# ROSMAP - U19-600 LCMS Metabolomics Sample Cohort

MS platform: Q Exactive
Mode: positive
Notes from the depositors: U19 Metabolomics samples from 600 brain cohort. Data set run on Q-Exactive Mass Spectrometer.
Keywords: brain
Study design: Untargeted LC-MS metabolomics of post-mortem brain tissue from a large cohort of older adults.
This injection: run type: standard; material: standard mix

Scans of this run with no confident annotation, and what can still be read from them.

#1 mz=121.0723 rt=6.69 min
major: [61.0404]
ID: Tentative composition C2H9N4O2+.

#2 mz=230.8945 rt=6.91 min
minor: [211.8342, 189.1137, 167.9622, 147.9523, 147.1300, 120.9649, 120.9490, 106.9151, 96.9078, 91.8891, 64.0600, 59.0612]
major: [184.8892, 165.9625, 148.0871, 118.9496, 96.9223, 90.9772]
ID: Likely inorganic or metal-containing ion.

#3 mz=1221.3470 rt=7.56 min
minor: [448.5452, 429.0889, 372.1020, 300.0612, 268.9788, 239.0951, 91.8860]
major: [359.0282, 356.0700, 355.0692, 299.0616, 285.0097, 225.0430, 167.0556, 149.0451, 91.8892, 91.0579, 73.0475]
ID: Likely siloxane background ion.

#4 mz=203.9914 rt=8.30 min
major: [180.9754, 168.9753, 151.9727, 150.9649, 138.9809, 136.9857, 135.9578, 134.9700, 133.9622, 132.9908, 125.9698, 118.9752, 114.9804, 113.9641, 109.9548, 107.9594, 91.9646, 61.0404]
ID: Likely inorganic or metal-containing ion.

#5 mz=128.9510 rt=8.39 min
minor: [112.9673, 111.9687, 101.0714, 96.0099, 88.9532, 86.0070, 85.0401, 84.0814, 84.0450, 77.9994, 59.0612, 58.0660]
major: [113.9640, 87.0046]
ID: No annotation.

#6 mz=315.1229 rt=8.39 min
minor: [270.9065, 268.9118, 252.8962, 251.8993, 250.9380, 250.9010, 248.9010, 246.9506, 232.9291, 224.9218, 222.9061, 214.9173, 194.9115, 150.0633, 84.9604]
major: [149.0598 [C9H9O2+], 105.0339 [C7H5O+ benzoyl]]
ID: [M+H]+ of C18H18O5, probably Diethylene glycol dibenzoate, O=C(OCCOCCOC(=O)c1ccccc1)c1ccccc1. Likely class: Benzene and substituted derivatives.
Ranked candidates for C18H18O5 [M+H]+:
Diethylene glycol dibenzoate, O=C(OCCOCCOC(=O)c1ccccc1)c1ccccc1: 0.82
other: 0.18

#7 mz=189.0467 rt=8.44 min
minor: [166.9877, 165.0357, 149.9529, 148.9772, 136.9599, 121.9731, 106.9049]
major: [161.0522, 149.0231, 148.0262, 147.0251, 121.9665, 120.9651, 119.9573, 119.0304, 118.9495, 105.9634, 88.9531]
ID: Precursor loses CO to 161.0522.

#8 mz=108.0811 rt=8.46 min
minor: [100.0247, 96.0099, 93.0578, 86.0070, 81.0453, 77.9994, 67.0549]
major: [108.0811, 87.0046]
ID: Tentative composition C7H10N+. This spectrum alone may not be enough to confirm it.

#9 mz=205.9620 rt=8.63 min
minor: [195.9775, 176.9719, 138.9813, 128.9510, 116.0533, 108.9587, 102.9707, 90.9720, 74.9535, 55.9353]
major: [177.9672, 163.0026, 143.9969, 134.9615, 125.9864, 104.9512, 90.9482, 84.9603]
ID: Likely inorganic or metal-containing ion.

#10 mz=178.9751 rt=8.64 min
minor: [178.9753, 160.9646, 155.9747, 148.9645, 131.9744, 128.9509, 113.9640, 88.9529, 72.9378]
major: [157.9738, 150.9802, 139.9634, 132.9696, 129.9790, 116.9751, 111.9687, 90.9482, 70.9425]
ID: Likely inorganic or metal-containing ion.

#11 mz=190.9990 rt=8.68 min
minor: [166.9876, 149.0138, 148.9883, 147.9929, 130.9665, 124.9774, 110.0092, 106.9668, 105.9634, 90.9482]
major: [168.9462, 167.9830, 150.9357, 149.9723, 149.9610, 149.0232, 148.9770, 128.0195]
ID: Likely inorganic or metal-containing ion.

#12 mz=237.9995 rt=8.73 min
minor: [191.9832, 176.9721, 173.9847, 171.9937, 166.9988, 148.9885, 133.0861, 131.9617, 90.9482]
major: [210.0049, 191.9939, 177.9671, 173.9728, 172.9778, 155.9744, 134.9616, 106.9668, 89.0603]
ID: Likely inorganic or metal-containing ion.

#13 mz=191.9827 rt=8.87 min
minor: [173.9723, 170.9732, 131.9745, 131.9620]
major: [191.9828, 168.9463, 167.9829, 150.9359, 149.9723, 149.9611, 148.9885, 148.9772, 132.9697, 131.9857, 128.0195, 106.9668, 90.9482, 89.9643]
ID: Likely inorganic or metal-containing ion.

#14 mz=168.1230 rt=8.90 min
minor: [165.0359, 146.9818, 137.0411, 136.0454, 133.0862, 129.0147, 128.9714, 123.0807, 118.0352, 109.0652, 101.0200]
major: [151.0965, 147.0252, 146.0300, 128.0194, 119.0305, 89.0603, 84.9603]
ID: Likely formula C6H14O4 ([M+NH4]+, ion C6H18NO4+). Some main peaks are unassigned, so the spectrum may be mixed.

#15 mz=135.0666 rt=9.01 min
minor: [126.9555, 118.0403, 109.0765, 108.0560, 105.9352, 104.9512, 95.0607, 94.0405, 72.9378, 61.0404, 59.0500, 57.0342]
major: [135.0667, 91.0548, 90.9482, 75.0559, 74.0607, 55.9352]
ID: Tentative composition C6H7N4+. Some main peaks are unassigned, so the spectrum may be mixed.

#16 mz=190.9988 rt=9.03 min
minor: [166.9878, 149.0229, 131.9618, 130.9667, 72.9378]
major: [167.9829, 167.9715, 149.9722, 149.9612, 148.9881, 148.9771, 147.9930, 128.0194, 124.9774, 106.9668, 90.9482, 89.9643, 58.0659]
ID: Likely inorganic or metal-containing ion.

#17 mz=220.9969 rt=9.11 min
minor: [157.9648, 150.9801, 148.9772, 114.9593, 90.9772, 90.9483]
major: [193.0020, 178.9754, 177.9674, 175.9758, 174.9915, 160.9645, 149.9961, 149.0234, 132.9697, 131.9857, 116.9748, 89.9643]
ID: Likely inorganic or metal-containing ion.

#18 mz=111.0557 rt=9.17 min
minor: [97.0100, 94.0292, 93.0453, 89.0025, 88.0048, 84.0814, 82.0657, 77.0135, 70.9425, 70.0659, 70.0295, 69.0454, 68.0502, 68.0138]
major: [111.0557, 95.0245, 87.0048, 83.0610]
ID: Composition C5H7N2O+; not identified further.

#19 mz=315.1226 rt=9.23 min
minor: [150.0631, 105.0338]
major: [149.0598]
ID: Candidate ion formulas, none certain: C18H19O5+ 0.81. The first would be C18H18O5 as [M+H]+. If C18H19O5+: main product ions: 149.0598 C9H9O2+, 105.0338 C7H5O+.

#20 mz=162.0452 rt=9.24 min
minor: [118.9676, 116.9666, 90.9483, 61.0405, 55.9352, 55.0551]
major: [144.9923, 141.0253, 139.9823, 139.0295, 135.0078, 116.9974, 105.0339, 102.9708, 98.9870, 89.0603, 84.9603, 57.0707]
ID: Precursor loses C3H9N to 102.9708. Fragments with one fitting formula: 89.0603 C4H9O2+. Commonly read as 89.0603 (polyethylene glycol unit), though other structures fit.

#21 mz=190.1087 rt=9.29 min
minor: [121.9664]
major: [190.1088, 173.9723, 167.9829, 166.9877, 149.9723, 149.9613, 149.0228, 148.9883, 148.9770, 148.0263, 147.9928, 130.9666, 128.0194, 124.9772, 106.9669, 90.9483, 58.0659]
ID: Precursor loses C5H8O4 to 58.0659.

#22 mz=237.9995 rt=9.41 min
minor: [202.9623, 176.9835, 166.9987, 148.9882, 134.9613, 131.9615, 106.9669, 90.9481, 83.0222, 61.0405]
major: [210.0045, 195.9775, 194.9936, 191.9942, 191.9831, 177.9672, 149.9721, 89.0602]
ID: Likely inorganic or metal-containing ion.

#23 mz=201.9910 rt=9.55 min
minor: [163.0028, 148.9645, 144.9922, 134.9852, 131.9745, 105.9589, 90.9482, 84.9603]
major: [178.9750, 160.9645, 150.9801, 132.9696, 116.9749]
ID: Likely inorganic or metal-containing ion.

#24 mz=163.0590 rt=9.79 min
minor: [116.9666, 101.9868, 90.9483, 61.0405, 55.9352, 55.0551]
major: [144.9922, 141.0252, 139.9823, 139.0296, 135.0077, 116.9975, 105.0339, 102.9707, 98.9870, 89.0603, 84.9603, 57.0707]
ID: Fragments with one fitting formula: 89.0603 C4H9O2+. Commonly read as 89.0603 (polyethylene glycol unit), though other structures fit.

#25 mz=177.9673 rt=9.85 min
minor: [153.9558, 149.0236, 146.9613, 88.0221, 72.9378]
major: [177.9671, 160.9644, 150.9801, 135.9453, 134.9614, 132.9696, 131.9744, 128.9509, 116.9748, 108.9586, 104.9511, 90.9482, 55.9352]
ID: Likely inorganic or metal-containing ion.
